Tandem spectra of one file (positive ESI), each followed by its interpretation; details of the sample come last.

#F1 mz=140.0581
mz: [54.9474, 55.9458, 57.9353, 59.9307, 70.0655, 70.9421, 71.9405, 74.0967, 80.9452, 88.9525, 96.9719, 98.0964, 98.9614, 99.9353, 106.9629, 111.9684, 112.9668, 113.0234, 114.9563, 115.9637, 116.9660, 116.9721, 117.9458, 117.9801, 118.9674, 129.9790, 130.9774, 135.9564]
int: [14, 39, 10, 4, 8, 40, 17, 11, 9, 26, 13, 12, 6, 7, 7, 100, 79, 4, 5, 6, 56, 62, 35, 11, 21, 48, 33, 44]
Low-mass fragments fit 70.0655 C4H8N+. Elutes at 0.1 min.

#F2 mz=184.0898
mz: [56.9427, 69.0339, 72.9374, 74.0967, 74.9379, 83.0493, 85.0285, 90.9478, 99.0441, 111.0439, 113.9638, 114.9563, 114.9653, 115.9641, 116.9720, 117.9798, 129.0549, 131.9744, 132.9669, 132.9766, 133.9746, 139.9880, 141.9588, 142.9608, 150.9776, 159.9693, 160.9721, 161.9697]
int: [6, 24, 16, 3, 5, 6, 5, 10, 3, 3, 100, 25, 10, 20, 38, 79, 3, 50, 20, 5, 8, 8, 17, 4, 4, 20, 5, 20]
No confident match or formula. Elutes at 0.1 min.

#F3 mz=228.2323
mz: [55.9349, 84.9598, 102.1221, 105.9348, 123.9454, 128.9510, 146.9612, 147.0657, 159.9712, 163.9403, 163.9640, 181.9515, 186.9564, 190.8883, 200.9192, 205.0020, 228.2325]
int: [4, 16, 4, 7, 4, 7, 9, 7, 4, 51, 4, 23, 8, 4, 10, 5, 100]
Reads as inorganic or metal-containing ion. Confidence 0.80. Elutes at 0.2 min.

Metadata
Acquired on: Q Exactive
Sample: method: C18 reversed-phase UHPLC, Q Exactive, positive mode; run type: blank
Project: EMP 500 Metabolomics
Tags: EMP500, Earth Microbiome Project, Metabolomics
